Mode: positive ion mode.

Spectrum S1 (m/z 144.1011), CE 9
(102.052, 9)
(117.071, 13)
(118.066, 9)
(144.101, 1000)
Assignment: Composition C7H14NO2+; not identified further. A better scan would help confirm this. Eluted at 184 s.

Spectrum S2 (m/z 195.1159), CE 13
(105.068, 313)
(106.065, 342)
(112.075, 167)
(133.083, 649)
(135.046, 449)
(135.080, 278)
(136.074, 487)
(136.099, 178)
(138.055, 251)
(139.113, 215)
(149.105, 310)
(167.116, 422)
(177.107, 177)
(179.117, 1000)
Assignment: Formula: undetermined. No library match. Eluted at 185 s.

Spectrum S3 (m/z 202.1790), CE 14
(102.091, 945) [C5H12NO+ (loss of C6H12O)]
(103.093, 54)
(123.117, 47) [C9H15+ (loss of C2H9NO2)]
(124.119, 25)
(146.116, 25)
(202.179, 1000) [precursor]
Assignment: [M+H]+ of C11H23NO2, probably 4-Hydroxy-1-(2-hydroxyethyl)-2,2,6,6-tetramethylpiperidine, CC1(C)CC(O)CC(C)(C)N1CCO. Likely class: Piperidines. Eluted at 189 s.
Ranked candidates for C11H23NO2 [M+H]+: 4-Hydroxy-1-(2-hydroxyethyl)-2,2,6,6-tetramethylpiperidine, CC1(C)CC(O)CC(C)(C)N1CCO 0.71; 1-(2-hydroxyethyl)-2,2,5,6-tetramethylpiperidin-4-ol, CC1C(O)CC(C)(C)N(CCO)C1C 0.03; none of these 0.26

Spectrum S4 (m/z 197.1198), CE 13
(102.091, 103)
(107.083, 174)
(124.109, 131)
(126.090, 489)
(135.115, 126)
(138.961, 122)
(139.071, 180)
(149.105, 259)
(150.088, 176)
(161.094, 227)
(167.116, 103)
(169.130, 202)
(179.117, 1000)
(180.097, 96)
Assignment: Formula: undetermined. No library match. Eluted at 193 s.

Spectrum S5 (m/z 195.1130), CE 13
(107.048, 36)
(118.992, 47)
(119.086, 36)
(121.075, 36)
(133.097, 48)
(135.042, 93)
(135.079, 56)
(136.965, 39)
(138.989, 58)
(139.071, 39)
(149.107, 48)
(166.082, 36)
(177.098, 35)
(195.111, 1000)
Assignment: Tentative composition C10H15N2O2+. The call may need more than this one scan. Eluted at 194 s.

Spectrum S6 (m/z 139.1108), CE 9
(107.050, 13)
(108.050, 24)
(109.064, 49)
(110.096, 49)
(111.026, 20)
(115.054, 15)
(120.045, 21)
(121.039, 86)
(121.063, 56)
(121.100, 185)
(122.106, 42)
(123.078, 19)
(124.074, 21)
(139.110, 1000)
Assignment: Composition C9H15O+; not identified further. Eluted at 216 s.

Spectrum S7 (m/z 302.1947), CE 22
(100.074, 31)
(102.091, 1000) [C5H12NO+]
(105.036, 29)
(110.096, 78) [C7H12N+ (loss of C8H16O5)]
(120.080, 29)
(123.116, 224) [C9H15+ (loss of C6H13NO5)]
(128.105, 26)
(138.091, 30)
(143.080, 48)
(171.078, 27)
(185.883, 29)
(242.940, 27)
(270.119, 30)
(302.195, 41) [precursor]
Assignment: Tentatively CC1(C)CC(OC(=O)CCC(=O)O)CC(C)(C)N1CCO or a related isomer (C15H27NO5, [M+H]+). Eluted at 217 s.
Ranked candidates for C15H27NO5 [M+H]+: CC1(C)CC(OC(=O)CCC(=O)O)CC(C)(C)N1CCO 0.42; CCON1C(C)(C)CC(OC(=O)CCC(=O)O)CC1(C)C 0.10; CC(O)N1C(C)(C)CC(OC(=O)CCC(=O)O)CC1(C)C 0.05; none of these 0.43

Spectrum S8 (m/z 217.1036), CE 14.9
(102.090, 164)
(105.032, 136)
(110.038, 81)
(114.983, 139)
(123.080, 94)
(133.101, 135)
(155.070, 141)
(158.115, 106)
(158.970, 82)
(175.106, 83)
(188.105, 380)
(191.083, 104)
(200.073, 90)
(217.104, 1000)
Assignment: By mass alone: 133.101 C10H13+. Formula: undetermined. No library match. Eluted at 224 s.

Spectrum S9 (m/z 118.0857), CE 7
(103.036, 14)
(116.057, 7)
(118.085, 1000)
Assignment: Composition C5H12NO2+; not identified further. A better scan would help confirm this. Eluted at 227 s.

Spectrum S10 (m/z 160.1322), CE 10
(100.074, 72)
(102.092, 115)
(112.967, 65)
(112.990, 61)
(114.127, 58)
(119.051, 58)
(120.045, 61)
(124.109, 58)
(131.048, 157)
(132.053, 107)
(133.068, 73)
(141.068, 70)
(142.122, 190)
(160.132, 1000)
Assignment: Composition C8H18NO2+; not identified further. Possibly formed in the source. Eluted at 229 s.

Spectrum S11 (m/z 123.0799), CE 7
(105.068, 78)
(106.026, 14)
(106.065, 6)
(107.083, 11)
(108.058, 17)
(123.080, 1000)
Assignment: Composition C8H11O+; not identified further. A better scan would help confirm this. Eluted at 237 s.

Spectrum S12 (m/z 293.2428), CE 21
(102.091, 36)
(142.122, 92) [C8H16NO+ (loss of C6H17NO3)]
(160.132, 1000) [C8H18NO2+ (loss of C6H15NO2)]
Assignment: [M+H]+ of C14H32N2O4; best candidate, uncertain: Edetol, CC(O)CN(CCN(CC(C)O)CC(C)O)CC(C)O. Likely class: Organonitrogen compounds. Eluted at 239 s.
Ranked candidates for C14H32N2O4 [M+H]+: Edetol, CC(O)CN(CCN(CC(C)O)CC(C)O)CC(C)O 0.53; none of these 0.47

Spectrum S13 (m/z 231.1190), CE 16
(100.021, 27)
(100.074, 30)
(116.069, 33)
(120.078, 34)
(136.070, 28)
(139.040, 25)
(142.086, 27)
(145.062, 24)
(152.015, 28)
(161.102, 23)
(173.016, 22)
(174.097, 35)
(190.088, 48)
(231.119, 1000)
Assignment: Tentative composition C9H20NaO5+. This ion alone may not settle the call. Eluted at 239 s.

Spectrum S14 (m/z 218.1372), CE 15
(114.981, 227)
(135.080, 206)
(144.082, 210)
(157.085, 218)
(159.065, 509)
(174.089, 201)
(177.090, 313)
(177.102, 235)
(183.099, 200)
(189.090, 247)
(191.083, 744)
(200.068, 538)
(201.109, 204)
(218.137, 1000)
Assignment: Composition C10H20NO4+; not identified further. A better scan would help confirm this. Some main peaks are unassigned, so the spectrum may be mixed. Eluted at 241 s.

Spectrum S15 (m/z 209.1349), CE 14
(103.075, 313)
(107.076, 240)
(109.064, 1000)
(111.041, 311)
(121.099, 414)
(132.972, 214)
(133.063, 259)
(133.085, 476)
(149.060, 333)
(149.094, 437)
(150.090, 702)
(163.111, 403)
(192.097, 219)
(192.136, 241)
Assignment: Formula: undetermined. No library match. Eluted at 245 s.

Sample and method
Organism: Homo sapiens
Mass spectrometer: Agilent 6550 QTOF
Method: RPLC positive mode
Material: follicular fluid
Clinical group: unexplained infertility
Sample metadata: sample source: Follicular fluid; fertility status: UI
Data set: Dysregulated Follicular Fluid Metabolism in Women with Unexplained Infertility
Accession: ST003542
